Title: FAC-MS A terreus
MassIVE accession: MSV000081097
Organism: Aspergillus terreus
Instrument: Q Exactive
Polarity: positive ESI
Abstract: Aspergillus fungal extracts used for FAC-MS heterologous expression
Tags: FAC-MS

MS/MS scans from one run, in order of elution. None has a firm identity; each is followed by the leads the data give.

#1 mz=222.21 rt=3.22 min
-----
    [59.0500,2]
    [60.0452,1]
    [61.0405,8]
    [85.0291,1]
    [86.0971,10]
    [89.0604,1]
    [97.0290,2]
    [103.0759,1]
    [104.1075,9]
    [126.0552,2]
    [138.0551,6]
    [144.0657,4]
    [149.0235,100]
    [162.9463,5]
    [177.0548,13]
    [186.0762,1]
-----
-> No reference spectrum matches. Formula: undetermined.

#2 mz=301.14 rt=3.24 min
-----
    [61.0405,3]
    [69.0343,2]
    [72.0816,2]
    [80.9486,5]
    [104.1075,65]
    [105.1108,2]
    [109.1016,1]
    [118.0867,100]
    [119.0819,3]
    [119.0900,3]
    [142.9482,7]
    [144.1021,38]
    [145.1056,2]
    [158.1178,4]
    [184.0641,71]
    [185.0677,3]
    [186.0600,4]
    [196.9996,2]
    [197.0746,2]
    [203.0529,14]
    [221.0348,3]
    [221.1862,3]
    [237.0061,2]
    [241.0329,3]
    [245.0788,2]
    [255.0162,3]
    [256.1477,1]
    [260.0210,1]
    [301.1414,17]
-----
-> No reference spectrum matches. Formula: undetermined. Small ions: 144.1021 C7H14NO2+, 118.0867 C5H12NO2+, 104.1075 C5H14NO+. Possible markers: 104.1075 (choline).

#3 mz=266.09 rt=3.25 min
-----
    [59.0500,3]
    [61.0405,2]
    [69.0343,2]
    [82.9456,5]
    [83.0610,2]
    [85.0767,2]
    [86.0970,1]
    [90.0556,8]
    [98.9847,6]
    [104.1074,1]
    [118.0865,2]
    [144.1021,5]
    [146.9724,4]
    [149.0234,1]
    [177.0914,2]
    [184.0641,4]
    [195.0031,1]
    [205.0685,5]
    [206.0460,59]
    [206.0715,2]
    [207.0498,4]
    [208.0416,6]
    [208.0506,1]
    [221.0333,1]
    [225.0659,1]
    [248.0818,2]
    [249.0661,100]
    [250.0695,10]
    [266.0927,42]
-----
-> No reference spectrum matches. Formula: undetermined. Small ions: 144.1021 C7H14NO2+, 90.0556 C3H8NO2+.
